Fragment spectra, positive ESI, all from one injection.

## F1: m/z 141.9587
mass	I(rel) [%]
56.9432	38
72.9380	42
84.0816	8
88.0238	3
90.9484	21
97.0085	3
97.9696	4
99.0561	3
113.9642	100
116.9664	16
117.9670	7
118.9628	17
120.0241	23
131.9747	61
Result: Likely inorganic or metal-containing ion. (p = 0.80). Retention time: 6.0 min.

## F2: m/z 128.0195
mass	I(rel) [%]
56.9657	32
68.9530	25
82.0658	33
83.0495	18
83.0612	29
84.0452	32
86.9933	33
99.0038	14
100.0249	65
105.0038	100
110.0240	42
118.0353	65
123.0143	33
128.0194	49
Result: Likely magnesium adduct ion: MgC3H6NO3+. This scan alone may not settle the call. (p = 0.63). Retention time: 6.0 min.

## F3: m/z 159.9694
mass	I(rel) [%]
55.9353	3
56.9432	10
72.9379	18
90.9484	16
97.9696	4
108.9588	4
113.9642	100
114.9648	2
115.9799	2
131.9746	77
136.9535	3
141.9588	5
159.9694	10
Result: Likely inorganic or metal-containing ion. (p = 0.80). Retention time: 6.0 min.

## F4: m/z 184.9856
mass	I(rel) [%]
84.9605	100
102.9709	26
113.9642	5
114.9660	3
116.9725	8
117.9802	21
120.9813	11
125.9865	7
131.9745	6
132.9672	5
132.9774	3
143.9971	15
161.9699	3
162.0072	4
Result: Likely inorganic or metal-containing ion. (p = 0.80). Retention time: 6.0 min.

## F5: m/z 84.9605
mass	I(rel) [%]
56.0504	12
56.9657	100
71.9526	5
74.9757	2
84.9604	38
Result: Likely inorganic or metal-containing ion. (p = 0.80). Retention time: 6.0 min.

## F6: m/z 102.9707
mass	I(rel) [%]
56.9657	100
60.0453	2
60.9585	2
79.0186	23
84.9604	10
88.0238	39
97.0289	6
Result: Likely calcium adduct ion: CaC2H2NNa+. (p = 0.53). Retention time: 6.1 min.

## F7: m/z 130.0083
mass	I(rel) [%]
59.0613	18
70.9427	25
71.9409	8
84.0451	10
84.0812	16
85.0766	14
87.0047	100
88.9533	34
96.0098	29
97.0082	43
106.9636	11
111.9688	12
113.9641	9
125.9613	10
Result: No formula scored well. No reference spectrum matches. Retention time: 6.1 min.

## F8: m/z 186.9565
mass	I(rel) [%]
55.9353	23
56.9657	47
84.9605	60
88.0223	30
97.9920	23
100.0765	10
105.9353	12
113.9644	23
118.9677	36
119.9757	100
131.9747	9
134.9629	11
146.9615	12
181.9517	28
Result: Likely inorganic or metal-containing ion. (p = 0.80). Retention time: 6.1 min.

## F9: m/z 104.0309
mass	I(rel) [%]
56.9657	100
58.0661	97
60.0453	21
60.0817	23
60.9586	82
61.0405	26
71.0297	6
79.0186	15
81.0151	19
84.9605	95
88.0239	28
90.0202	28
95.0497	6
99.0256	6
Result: No formula scored well. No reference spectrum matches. Retention time: 6.1 min.

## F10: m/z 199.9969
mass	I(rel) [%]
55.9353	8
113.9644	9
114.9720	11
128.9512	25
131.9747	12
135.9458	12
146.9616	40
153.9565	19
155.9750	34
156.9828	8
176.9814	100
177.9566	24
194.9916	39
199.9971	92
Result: Likely inorganic or metal-containing ion. (p = 0.80). Retention time: 6.1 min.

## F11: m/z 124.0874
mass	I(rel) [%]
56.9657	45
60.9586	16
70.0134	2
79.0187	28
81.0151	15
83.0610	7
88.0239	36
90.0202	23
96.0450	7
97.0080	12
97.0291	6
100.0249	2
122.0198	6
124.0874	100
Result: Best ion formula, uncertain: C6H10N3+. Much of the strong signal is not assigned to this ion. Retention time: 6.1 min.

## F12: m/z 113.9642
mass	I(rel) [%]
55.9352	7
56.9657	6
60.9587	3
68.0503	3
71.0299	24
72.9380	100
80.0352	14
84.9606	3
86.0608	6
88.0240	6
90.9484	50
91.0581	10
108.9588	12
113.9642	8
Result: Likely iron adduct ion: FeC2H4NO+. (p = 0.97). Retention time: 6.1 min.

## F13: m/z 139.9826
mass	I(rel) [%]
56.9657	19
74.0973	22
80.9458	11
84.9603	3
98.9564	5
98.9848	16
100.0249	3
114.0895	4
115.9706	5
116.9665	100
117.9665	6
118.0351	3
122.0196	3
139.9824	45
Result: Likely inorganic or metal-containing ion. (p = 0.80). Retention time: 6.1 min.

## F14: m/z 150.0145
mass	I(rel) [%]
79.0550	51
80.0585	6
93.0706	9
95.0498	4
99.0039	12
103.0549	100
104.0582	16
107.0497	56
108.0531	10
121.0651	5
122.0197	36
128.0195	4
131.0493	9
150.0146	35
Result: Mass differences fit CO to 122.0197. No formula scored well. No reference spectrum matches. Retention time: 6.1 min.

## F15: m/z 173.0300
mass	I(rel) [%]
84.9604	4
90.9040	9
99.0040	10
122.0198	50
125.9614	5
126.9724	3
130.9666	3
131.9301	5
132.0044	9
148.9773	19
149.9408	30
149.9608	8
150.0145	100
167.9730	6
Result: Likely inorganic or metal-containing ion. This scan alone may not settle the call. (p = 0.78). Retention time: 6.1 min.

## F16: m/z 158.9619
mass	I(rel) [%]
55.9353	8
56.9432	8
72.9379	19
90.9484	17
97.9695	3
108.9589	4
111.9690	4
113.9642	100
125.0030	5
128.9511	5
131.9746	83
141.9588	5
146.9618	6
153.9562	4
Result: Likely inorganic or metal-containing ion. (p = 0.80). Retention time: 6.1 min.

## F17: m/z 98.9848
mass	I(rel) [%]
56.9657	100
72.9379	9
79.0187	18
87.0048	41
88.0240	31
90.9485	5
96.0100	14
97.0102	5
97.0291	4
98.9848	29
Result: Best ion formula, uncertain: C2H4KO2+. This spectrum alone may not be enough to confirm it. Much of the strong signal is not assigned to this ion. Retention time: 6.1 min.

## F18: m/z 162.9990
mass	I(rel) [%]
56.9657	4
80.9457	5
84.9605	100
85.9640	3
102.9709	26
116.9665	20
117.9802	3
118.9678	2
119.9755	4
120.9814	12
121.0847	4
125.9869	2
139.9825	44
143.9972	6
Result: Likely inorganic or metal-containing ion. (p = 0.80). Retention time: 6.1 min.

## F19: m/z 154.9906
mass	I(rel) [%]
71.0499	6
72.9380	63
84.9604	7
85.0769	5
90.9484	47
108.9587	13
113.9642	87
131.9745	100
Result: Likely inorganic or metal-containing ion. (p = 0.80). Retention time: 6.1 min.

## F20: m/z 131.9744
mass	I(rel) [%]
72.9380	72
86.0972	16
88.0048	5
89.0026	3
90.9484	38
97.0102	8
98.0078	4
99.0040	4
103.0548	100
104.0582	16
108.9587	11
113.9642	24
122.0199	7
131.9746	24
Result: Likely iron adduct ion: FeC2H6NO2+. This scan alone may not settle the call. (p = 0.95). Retention time: 6.2 min.

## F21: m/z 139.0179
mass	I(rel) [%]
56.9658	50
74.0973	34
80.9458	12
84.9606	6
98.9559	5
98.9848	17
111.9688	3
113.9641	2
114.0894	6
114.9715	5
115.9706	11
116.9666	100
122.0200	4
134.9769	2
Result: Likely inorganic or metal-containing ion. (p = 0.80). Retention time: 6.2 min.

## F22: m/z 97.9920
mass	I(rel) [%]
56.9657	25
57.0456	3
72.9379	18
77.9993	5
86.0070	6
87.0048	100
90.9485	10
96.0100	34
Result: Likely inorganic or metal-containing ion. This scan alone may not settle the call. (p = 0.65). Retention time: 6.2 min.

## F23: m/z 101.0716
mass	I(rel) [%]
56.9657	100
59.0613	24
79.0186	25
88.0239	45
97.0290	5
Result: Best ion formula, uncertain: C4H9N2O+. This spectrum alone may not be enough to confirm it. Much of the strong signal is not assigned to this ion. Retention time: 6.2 min.

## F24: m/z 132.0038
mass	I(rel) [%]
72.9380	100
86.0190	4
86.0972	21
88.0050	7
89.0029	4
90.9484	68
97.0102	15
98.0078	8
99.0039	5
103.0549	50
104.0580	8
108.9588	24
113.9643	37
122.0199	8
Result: No formula scored well. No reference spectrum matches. Retention time: 6.2 min.

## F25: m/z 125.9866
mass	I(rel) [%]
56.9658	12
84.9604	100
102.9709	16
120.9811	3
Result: Likely calcium adduct ion: CaC3H4NO2+. (p = 0.65). Retention time: 6.2 min.

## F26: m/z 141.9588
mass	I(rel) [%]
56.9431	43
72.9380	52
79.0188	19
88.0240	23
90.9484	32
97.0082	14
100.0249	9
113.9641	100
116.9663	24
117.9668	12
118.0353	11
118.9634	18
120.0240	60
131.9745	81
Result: Likely inorganic or metal-containing ion. (p = 0.80). Retention time: 6.2 min.

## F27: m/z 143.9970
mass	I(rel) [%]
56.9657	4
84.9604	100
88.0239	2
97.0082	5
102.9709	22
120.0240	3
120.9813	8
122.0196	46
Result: Likely inorganic or metal-containing ion. This scan alone may not settle the call. (p = 0.78). Retention time: 6.2 min.

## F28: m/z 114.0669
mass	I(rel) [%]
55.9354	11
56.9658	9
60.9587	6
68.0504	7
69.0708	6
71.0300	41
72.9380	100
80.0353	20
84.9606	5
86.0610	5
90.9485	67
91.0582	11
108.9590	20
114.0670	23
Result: Best ion formula, uncertain: C4H8N3O+. This spectrum alone may not be enough to confirm it. Much of the strong signal is not assigned to this ion. Retention time: 6.2 min.

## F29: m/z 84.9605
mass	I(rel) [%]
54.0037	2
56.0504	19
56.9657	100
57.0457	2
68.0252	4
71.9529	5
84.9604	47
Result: Mass differences fit CO to 56.9657. No formula scored well. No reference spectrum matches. Retention time: 6.2 min.

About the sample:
Organism or sample type: Equus caballus
Study design: Plasma from Arabian horses with equine metabolic syndrome (obesity, hyperinsulinemia) and matched controls was profiled by untargeted LC-MS to find metabolic markers. Groups are control, EMS and EMS treated.
Method: dd-MS2 acquisition
Material: blood plasma
Health: equine metabolic syndrome (EMS treated group)
Data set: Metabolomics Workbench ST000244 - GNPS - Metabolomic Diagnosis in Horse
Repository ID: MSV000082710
